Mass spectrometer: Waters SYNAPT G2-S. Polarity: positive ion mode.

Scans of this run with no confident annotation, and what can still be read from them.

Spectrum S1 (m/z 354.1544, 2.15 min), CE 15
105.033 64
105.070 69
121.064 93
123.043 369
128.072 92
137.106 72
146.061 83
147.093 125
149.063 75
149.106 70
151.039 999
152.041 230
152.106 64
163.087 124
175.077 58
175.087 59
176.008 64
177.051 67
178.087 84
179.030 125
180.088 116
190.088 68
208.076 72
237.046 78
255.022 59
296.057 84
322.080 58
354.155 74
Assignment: Ion C17H24NO7+, likely [M+H]+ of C17H23NO7; structure open. This scan alone may not settle the call. Estimated probability 0.81.
Peak assignments: 105.033 C7H5O+ | 105.070 C8H9+ | 121.064 C8H9O+ | 123.043 C7H7O2+ | 146.061 C9H8NO+ | 151.039 C8H7O3+ | 152.106 C9H14NO+ | 175.077 C11H11O2+ | 178.087 C10H12NO2+ | 180.088 C6H14NO5+ | 208.076 C14H10NO+ | 354.155 precursor

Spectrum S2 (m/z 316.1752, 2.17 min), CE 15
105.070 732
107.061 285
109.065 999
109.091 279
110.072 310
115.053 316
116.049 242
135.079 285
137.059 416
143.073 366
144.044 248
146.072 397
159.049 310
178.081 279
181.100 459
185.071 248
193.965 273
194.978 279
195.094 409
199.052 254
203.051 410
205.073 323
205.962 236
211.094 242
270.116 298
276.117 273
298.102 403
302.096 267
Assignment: Ion formula probably C15H26NO6+. This scan alone may not settle the call. Much of the strong signal is not assigned to this ion.

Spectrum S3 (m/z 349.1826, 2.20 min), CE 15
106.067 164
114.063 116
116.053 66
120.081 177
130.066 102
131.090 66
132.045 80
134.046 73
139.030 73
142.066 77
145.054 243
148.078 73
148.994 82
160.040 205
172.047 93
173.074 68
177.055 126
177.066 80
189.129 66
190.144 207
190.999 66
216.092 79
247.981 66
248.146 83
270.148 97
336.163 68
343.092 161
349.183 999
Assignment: Small ions: 142.066 C10H8N+, 130.066 C9H8N+, 120.081 C8H10N+. Possible markers: 130.066 (indole methylene), 120.081 (phenylalanine immonium).

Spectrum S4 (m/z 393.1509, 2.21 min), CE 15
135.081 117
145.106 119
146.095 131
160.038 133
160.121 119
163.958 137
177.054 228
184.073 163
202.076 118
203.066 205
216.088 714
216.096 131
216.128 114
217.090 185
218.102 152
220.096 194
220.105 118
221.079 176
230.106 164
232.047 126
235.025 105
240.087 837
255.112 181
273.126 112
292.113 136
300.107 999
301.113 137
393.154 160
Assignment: Tentatively COC(=O)NC(C(=O)OC)C(O)Cc1c(C)nc2n(C)c3nc[nH]c3c(=O)n12 (C16H20N6O6, [M+H]+). This scan alone may not settle the call. Estimated probability 0.61.
Structure candidates for C16H20N6O6 [M+H]+, most likely first: COC(=O)NC(C(=O)OC)C(O)Cc1c(C)nc2n(C)c3nc[nH]c3c(=O)n12, p=61% | something else, p=39%
Peak assignments: 135.081 C9H11O+ | 220.105 C6H14N5O4+ | 232.047 C9H6N5O3+ | 235.025 C11H7O6+ | 300.107 C14H14N5O3+ (loss of C2H7NO3) | 393.154 precursor

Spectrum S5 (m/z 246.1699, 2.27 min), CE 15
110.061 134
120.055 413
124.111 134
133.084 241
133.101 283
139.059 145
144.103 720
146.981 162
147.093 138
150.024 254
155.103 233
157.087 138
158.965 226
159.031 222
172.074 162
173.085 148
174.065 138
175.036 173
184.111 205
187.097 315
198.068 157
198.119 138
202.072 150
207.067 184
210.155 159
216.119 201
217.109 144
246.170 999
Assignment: Ion formula probably C12H24NO4+. Much of the strong signal is not assigned to this ion.

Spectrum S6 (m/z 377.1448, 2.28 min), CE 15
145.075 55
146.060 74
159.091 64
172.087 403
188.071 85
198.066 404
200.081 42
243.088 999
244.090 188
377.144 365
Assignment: Likely Riboflavin, Cc1cc2nc3c(=O)[nH]c(=O)nc-3n(CC(O)C(O)C(O)CO)c2cc1C (C17H20N4O6, [M+H]+). Likely class: Pteridines and derivatives. Estimated probability 0.87.
Structure candidates for C17H20N4O6 [M+H]+, most likely first: Riboflavin, Cc1cc2nc3c(=O)[nH]c(=O)nc-3n(CC(O)C(O)C(O)CO)c2cc1C, p=87% | something else, p=13%
Peak assignments: 145.075 C9H9N2+ | 146.060 C9H8NO+ | 159.091 C10H11N2+ | 172.087 C10H10N3+ | 188.071 C11H10NO2+ | 198.066 C11H8N3O+ | 200.081 C11H10N3O+ | 377.144 precursor

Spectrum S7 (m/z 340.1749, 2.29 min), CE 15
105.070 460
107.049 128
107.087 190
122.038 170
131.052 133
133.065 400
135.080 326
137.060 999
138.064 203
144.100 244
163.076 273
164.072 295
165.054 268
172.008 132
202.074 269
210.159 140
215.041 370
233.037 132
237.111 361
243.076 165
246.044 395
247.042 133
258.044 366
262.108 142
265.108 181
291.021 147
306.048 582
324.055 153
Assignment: The ion is C17H26NO6+. This scan alone may not settle the call.

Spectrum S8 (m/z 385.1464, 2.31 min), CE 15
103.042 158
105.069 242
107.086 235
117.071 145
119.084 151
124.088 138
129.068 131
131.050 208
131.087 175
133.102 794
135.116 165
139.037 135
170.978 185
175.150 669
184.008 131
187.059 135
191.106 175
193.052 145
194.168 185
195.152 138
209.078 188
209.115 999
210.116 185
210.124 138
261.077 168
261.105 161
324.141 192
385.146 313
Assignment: Ion formula probably C16H26NaO9+. This scan alone may not settle the call. Estimated probability 0.80.
Peak assignments: 107.086 C8H11+ | 117.071 C9H9+ | 131.050 C9H7O+ | 131.087 C10H11+ | 133.102 C10H13+ | 139.037 C5H8NaO3+ | 170.978 C2H3O9+ | 175.150 C13H19+ | 209.078 C9H14NaO4+ | 209.115 C10H18NaO3+ | 261.077 C14H13O5+ | 385.146 precursor

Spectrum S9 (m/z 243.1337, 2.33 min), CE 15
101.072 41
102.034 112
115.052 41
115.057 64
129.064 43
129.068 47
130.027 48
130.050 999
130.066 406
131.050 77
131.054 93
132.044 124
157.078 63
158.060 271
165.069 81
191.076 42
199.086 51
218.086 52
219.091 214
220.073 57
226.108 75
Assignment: Ion C11H19N2O4+, likely [M+H]+ of C11H18N2O4; structure open. Likely class: Carboxylic acids and derivatives. Estimated probability 0.90.
Structure candidates for C11H18N2O4 [M+H]+, most likely first: C=CCCCC(=O)NC(CCC(N)=O)C(=O)O (in silico), p=16% | something else, p=84%
Peak assignments: 101.072 C4H9N2O+ | 102.034 C7H4N+ | 130.050 C5H8NO3+ | 130.066 C9H8N+ | 132.044 C8H6NO+ | 158.060 C10H8NO+ (loss of CH11NO3) | 226.108 C11H16NO4+ (loss of NH3)

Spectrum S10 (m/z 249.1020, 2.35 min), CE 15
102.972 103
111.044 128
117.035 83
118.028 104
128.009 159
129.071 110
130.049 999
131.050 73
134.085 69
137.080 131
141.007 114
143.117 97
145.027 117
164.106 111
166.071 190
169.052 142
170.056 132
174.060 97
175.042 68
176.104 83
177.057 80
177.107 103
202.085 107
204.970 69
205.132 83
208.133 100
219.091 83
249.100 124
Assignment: The ion is C16H13N2O+. This scan alone may not settle the call. Much of the strong signal is not assigned to this ion.

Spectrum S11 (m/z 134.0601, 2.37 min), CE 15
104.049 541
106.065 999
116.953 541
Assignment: Ion C8H8NO+, likely [M+H]+ of C8H7NO; structure open. Estimated probability 0.73.
Structure candidates for C8H7NO [M+H]+, most likely first: Isoindolin-1-one, OC1=NCc2ccccc21, p=25% | 2-ethynyl-3,4-dihydropyridine-5-carbaldehyde, C#CC1=NC=C(C=O)CC1, p=9% | something else, p=66%
Peak assignments: 104.049 C7H6N+ (loss of CH2O) | 106.065 C7H8N+ (loss of CO)

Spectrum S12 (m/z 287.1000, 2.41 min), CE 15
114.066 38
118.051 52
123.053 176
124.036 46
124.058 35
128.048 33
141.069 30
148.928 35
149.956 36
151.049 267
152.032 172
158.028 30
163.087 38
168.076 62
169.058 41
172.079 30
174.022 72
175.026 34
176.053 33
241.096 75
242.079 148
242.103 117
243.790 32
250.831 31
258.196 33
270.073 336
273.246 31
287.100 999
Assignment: Likely Phenylacetylglutamine, NC(=O)CCC(NC(=O)Cc1ccccc1)C(=O)O (C13H16N2O4, [M+Na]+). Estimated probability 0.78.
Structure candidates for C13H16N2O4 [M+Na]+, most likely first: Phenylacetylglutamine, NC(=O)CCC(NC(=O)Cc1ccccc1)C(=O)O, p=78% | something else, p=22%
Peak assignments: 118.051 C4H8NO3+ | 123.053 C4H8N2NaO+ | 124.036 C4H7NNaO2+ | 128.048 C7H7NNa+ | 151.049 C5H8N2NaO2+ | 152.032 C5H7NNaO3+ | 163.087 C9H11N2O+ | 169.058 C5H10N2NaO3+ | 241.096 C12H14N2NaO2+ (loss of CH2O2) | 242.079 C12H13NNaO3+ (loss of CH3NO) | 270.073 C13H13NNaO4+ (loss of NH3) | 287.100 precursor

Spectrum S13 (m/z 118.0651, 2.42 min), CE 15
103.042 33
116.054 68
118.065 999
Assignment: Ion formula probably C8H8N+. This scan alone may not settle the call.

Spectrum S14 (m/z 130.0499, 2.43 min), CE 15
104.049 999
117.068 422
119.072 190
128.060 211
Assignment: Ion formula probably C5H8NO3+. Much of the strong signal is not assigned to this ion.

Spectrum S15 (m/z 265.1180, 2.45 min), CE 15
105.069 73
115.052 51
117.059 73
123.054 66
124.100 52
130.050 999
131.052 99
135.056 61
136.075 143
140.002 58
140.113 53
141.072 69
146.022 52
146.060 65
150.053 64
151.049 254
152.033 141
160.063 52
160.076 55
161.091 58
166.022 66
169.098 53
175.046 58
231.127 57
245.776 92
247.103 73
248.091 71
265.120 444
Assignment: Ion formula probably C13H17N2O4+. Estimated probability 0.85.
Structure candidates for C13H16N2O4 [M+H]+, most likely first: Phenylacetylglutamine, NC(=O)CCC(NC(=O)Cc1ccccc1)C(=O)O, p=28% | something else, p=72%
Peak assignments: 105.069 C8H9+ | 123.054 C6H7N2O+ | 130.050 C5H8NO3+ | 135.056 C7H7N2O+ | 136.075 C8H10NO+ | 146.060 C9H8NO+ | 152.033 C7H6NO3+ | 160.076 C10H10NO+ | 161.091 C6H13N2O3+ | 169.098 C8H13N2O2+ (loss of C5H4O2) | 248.091 C13H14NO4+ (loss of NH3) | 265.120 precursor

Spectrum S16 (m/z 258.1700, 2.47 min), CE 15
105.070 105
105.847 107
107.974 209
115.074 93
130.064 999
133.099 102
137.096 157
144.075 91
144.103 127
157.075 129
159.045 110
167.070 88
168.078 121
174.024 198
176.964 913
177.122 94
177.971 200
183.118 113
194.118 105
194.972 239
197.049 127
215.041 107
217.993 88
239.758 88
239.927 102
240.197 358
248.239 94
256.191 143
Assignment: Ion formula probably C13H24NO4+. Another ion of the same compound would help confirm this. Much of the strong signal is not assigned to this ion.

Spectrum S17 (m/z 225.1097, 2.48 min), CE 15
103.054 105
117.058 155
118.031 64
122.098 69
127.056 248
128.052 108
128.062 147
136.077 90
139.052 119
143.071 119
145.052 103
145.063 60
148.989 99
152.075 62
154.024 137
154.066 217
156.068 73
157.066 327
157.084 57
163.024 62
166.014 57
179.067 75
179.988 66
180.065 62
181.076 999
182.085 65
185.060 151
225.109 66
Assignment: No confident match or formula.

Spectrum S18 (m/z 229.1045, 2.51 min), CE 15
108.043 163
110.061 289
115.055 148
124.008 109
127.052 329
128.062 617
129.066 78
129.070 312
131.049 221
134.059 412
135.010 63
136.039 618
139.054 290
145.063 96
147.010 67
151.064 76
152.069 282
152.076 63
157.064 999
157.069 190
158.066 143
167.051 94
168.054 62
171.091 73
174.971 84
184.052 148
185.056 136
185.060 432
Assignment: Small ions: 129.070 C10H9+, 115.055 C9H7+.

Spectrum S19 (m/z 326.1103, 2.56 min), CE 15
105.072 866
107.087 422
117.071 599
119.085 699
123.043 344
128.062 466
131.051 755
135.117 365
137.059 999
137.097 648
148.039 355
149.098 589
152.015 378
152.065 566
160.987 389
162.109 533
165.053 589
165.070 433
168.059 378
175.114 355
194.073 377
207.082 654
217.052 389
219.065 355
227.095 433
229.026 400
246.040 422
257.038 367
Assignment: Likely indol-3-ylacetylglutamine, NC(=O)CCC(NC(=O)Cc1c[nH]c2ccccc12)C(=O)O (C15H17N3O4, [M+Na]+). Likely class: Carboxylic acids and derivatives. This scan alone may not settle the call. Estimated probability 0.70.
Structure candidates for C15H17N3O4 [M+Na]+, most likely first: indol-3-ylacetylglutamine, NC(=O)CCC(NC(=O)Cc1c[nH]c2ccccc12)C(=O)O, p=70% | NC(=O)CCC(NC(=O)Cc1cc2ccccc2[nH]1)C(=O)O, p=3% | something else, p=27%
Peak assignments: 107.087 C8H11+ | 117.071 C9H9+ | 119.085 C9H11+ | 123.043 C7H7O2+ | 135.117 C10H15+ | 137.059 C8H9O2+ | 137.097 C9H13O+ | 148.039 C8H6NO2+ | 152.065 C3H10N3O4+ | 165.053 C7H10NaO3+ | 165.070 C13H9+
